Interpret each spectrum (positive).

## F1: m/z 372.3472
strong (>30%): 311.311 310.309 [C20H40NO+ loss of C2H6O2]
medium (5-30%): 354.334 [C22H44NO2+ loss of H2O] 283.261 [C18H35O2+ loss of C4H11NO]
weak (<5%): 372.348 [C22H46NO3+ precursor] 355.340 312.314 284.264
C22H46NO3+; most likely C22H45NO3 as [M+H]+. No structure assigned. Retention time: 8.3 min.
Ranked candidates for C22H46NO3 [M]+: 2-hexadecanoyloxyethyl-(2-hydroxyethyl)-dimethylazanium, CCCCCCCCCCCCCCCC(=O)OCC[N+](C)(C)CCO 11% | none of these 89%

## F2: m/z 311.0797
strong (>30%): 156.077 [C6H10N3O2+ (piece *Nc1cc(OC)nc(OC)n1)] 156.012 [C6H6NO2S+ (piece *S(=O)(=O)c1ccc(N)cc1)] 108.046 [C6H6NO+]
medium (5-30%): 311.079 [C12H15N4O4S+ precursor] 245.102 [C12H13N4O2+ loss of H2O2S] 230.080 218.024 173.059 157.081 155.068 154.063 92.052 [C3H10NS+]
weak (<5%): 246.106 158.006 157.048 157.014 141.053 124.052 109.049
Likely Sulfadimethoxine, COc1cc(NS(=O)(=O)c2ccc(N)cc2)nc(OC)n1 (C12H14N4O4S, [M+H]+). Class: Benzene and substituted derivatives. Retention time: 4.8 min.
Ranked candidates for C12H14N4O4S [M+H]+: Sulfadimethoxine, COc1cc(NS(=O)(=O)c2ccc(N)cc2)nc(OC)n1 79% | sulphamoprine, COc1cc(OC)nc(NS(=O)(=O)c2ccc(N)cc2)n1 9% | Sulfadoxine, COc1ncnc(NS(=O)(=O)c2ccc(N)cc2)c1OC 5% | none of these 7%

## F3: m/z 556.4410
strong (>30%): 539.412 [C28H59O9+ loss of NH3] 177.112 133.087
medium (5-30%): 556.433 540.416 451.352 372.228 371.222 328.205 327.197 [C14H31O8+] 302.275 301.270 [C18H37O3+] 283.174 [C12H27O7+] 265.167 258.251 257.244 [C16H33O2+] 239.153 221.136 [C10H21O5+] 213.220 [C14H29O+] 195.124 [C8H19O5+] 178.112 175.099 169.197 [C12H25+] 161.117 [C8H17O3+] 135.102 [C6H15O3+] 134.091 127.148 [C9H19+] 117.093
Tentatively Octaethylene glycol monododecyl ether, CCCCCCCCCCCCOCCOCCOCCOCCOCCOCCOCCOCCO or a related isomer (C28H58O9, [M+NH4]+). Class: Organooxygen compounds. Retention time: 8.7 min.
Ranked candidates for C28H58O9 [M+NH4]+: Octaethylene glycol monododecyl ether, CCCCCCCCCCCCOCCOCCOCCOCCOCCOCCOCCOCCO 60% | none of these 40%

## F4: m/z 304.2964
strong (>30%): 304.297 [C21H38N+ precursor] 212.235 [C14H30N+ loss of C7H8]
medium (5-30%): 213.238 91.057
[M]+ of C21H38N; probably Benzododecinium, CCCCCCCCCCCC[N+](C)(C)Cc1ccccc1 or a near isomer. Class: Benzene and substituted derivatives. A better scan would help confirm this. Retention time: 7.7 min.
Ranked candidates for C21H38N [M]+: Benzododecinium, CCCCCCCCCCCC[N+](C)(C)Cc1ccccc1 87% | none of these 13%

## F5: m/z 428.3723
strong (>30%): 309.278 [C20H37O2+]
medium (5-30%): 428.370 [C25H50NO4+ precursor] 310.281
weak (<5%): 385.183 311.305 311.286 121.098
Ion formula C25H50NO4+; adduct and structure open. A better scan would help confirm this. Retention time: 8.4 min.
Ranked candidates for C25H50NO4 [M]+: CCCCCCCCC=CCCCCCCCC(=O)OCC[N+](C)(CCO)CCO 17% | none of these 83%

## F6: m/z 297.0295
strong (>30%): 297.028 [C13H10N2NaO3S+ precursor]
medium (5-30%): 226.072 217.072 [C13H10N2Na+ loss of SO3]
weak (<5%): 275.047 233.063 120.080 103.053
Likely Ensulizole, O=S(=O)(O)c1ccc2nc(-c3ccccc3)[nH]c2c1 (C13H10N2O3S, [M+Na]+). Class: Benzimidazoles. A better scan would help confirm this. Retention time: 3.1 min.
Ranked candidates for C13H10N2O3S [M+Na]+: Ensulizole, O=S(=O)(O)c1ccc2nc(-c3ccccc3)[nH]c2c1 82% | none of these 18%

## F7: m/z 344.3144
strong (>30%): 282.276 [C18H36NO+ loss of C2H6O2] 255.229 [C16H31O2+ loss of C4H11NO]
medium (5-30%): 326.303 [C20H40NO2+ loss of H2O] 283.281 256.234
weak (<5%): 344.316 [C20H42NO3+ precursor] 257.241
Tentative composition C20H42NO3+. Retention time: 7.7 min.

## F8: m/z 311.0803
strong (>30%): 156.076 [C6H10N3O2+ (piece *Nc1cc(OC)nc(OC)n1)] 108.046
medium (5-30%): 311.078 [C12H15N4O4S+ precursor] 245.103 [C12H13N4O2+ loss of H2O2S] 230.078 218.021 173.058 157.081 156.012 [C6H6NO2S+ (piece *S(=O)(=O)c1ccc(N)cc1)] 154.061 [C6H8N3O2+ (piece *Nc1cc(OC)nc(OC)n1)] 141.053 126.067 [C5H8N3O+] 92.052 [C3H10NS+]
weak (<5%): 139.038 [C7H7O3+] 109.047
Likely Sulfadimethoxine, COc1cc(NS(=O)(=O)c2ccc(N)cc2)nc(OC)n1 (C12H14N4O4S, [M+H]+). Retention time: 4.9 min.
Ranked candidates for C12H14N4O4S [M+H]+: Sulfadimethoxine, COc1cc(NS(=O)(=O)c2ccc(N)cc2)nc(OC)n1 78% | sulphamoprine, COc1cc(OC)nc(NS(=O)(=O)c2ccc(N)cc2)n1 9% | Sulfadoxine, COc1ncnc(NS(=O)(=O)c2ccc(N)cc2)c1OC 5% | none of these 8%

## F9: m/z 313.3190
strong (>30%): 268.262 [C17H34NO+ loss of C2H7N]
medium (5-30%): 313.320 [C19H41N2O+ precursor] 269.265
weak (<5%): 211.202 109.101
[M+H]+ of C19H40N2O; probably N-[3-(dimethylamino)propyl]tetradecanamide, CCCCCCCCCCCCCC(=O)NCCCN(C)C or a near isomer. Class: Fatty Acyls. Retention time: 7.2 min.
Ranked candidates for C19H40N2O [M+H]+: N-[3-(dimethylamino)propyl]tetradecanamide, CCCCCCCCCCCCCC(=O)NCCCN(C)C 81% | none of these 19%

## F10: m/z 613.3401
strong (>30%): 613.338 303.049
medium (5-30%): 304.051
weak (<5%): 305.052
Ion formula C26H54NaO14+; adduct and structure open. Another ion of the same compound would help confirm this. Retention time: 4.1 min.

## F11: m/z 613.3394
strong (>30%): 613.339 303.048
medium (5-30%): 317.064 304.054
Tentatively HO-PEG13-OH, OCCOCCOCCOCCOCCOCCOCCOCCOCCOCCOCCOCCOCCO (C26H54O14, [M+Na]+). Class: Organooxygen compounds. Another ion of the same compound would help confirm this. Retention time: 4.1 min.

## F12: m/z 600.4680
strong (>30%): 177.112 133.086
medium (5-30%): 600.472 [C30H66NO10+ precursor] 584.439 [C29H62NO10+ loss of CH4] 583.441 [C30H63O10+ loss of NH3] 416.255 415.253 [C18H39O10+] 371.227 [C16H35O9+] 327.203 [C14H31O8+] 309.181 301.273 [C18H37O3+] 283.172 265.163 [C12H25O6+] 258.248 257.246 [C16H33O2+] 221.138 [C10H21O5+] 213.218 175.097 [C8H15O4+] 169.196 [C12H25+] 134.088 127.150 [C9H19+] 117.090 [C6H13O2+]
weak (<5%): 585.439 451.358 [C24H51O7+] 302.270 [C17H36NO3+] 239.149 [C10H23O6+] 178.116 161.119 135.089 131.070 [C6H11O3+] 111.117 [C8H15+]
Tentatively Polidocanol, CCCCCCCCCCCCOCCOCCOCCOCCOCCOCCOCCOCCOCCO or a related isomer (C30H62O10, [M+NH4]+). Class: Organooxygen compounds. Retention time: 8.7 min.
Ranked candidates for C30H62O10 [M+NH4]+: Polidocanol, CCCCCCCCCCCCOCCOCCOCCOCCOCCOCCOCCOCCOCCO 58% | none of these 42%

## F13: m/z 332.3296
strong (>30%): 332.329 [C23H42N+ precursor] 240.267 [C16H34N+ loss of C7H8] 91.057
medium (5-30%): 241.270 92.058
Tentatively dodecyl-[(4-ethylphenyl)methyl]-dimethylazanium, CCCCCCCCCCCC[N+](C)(C)Cc1ccc(CC)cc1 or a related isomer (C23H42N, [M]+). A better scan would help confirm this. Retention time: 8.5 min.
Ranked candidates for C23H42N [M]+: dodecyl-[(4-ethylphenyl)methyl]-dimethylazanium, CCCCCCCCCCCC[N+](C)(C)Cc1ccc(CC)cc1 54% | none of these 46%

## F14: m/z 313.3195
strong (>30%): 268.262 [C17H34NO+ loss of C2H7N]
medium (5-30%): 269.264
weak (<5%): 211.204 [C14H27O+]
[M+H]+ of C19H40N2O; probably N-[3-(dimethylamino)propyl]tetradecanamide, CCCCCCCCCCCCCC(=O)NCCCN(C)C or a near isomer. Class: Fatty Acyls. Retention time: 7.2 min.
Ranked candidates for C19H40N2O [M+H]+: N-[3-(dimethylamino)propyl]tetradecanamide, CCCCCCCCCCCCCC(=O)NCCCN(C)C 81% | none of these 19%

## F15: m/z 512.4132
strong (>30%): 327.200 [C14H31O8+] 177.110 133.087
medium (5-30%): 512.407 496.386 [C25H54NO8+ loss of CH4] 495.390 [C26H55O8+ loss of NH3] 328.205 301.276 283.175 [C12H27O7+] 265.159 257.248 [C16H33O2+] 239.148 [C10H23O6+] 221.136 [C10H21O5+] 214.220 213.220 [C14H29O+] 195.120 178.117 169.194 [C12H25+] 151.099 134.090 127.150 [C9H19+] 117.090 [C6H13O2+] 111.115 89.061 [C4H9O2+]
Tentatively Dodecylheptaglycol, CCCCCCCCCCCCOCCOCCOCCOCCOCCOCCOCCO or a related isomer (C26H54O8, [M+NH4]+). Class: Organooxygen compounds. Retention time: 8.7 min.
Ranked candidates for C26H54O8 [M+NH4]+: Dodecylheptaglycol, CCCCCCCCCCCCOCCOCCOCCOCCOCCOCCOCCO 64% | none of these 36%

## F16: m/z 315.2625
strong (>30%): 212.200 [C13H26NO+]
medium (5-30%): 213.203 155.144 [C10H19O+]
weak (<5%): 214.204 156.151 137.135
Tentatively 2-[3-(decanoylamino)propyl-dimethylazaniumyl]acetate, CCCCCCCCCC(=O)NCCC[N+](C)(C)CC(=O)[O-] (C17H34N2O3, [M+H]+). Retention time: 5.5 min.
Ranked candidates for C17H34N2O3 [M+H]+: 2-[3-(decanoylamino)propyl-dimethylazaniumyl]acetate, CCCCCCCCCC(=O)NCCC[N+](C)(C)CC(=O)[O-] 54% | none of these 46%

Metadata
Source given for the study: Homo sapiens
MS platform: maXis
Preparation in this study: Dust extracts analysed by reversed-phase LC on a Bruker maXis QTOF, positive mode data-dependent MS/MS, m/z 50-2000, 16 min gradient.
Sample: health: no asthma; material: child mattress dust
Dataset: Mattress Dust
MassIVE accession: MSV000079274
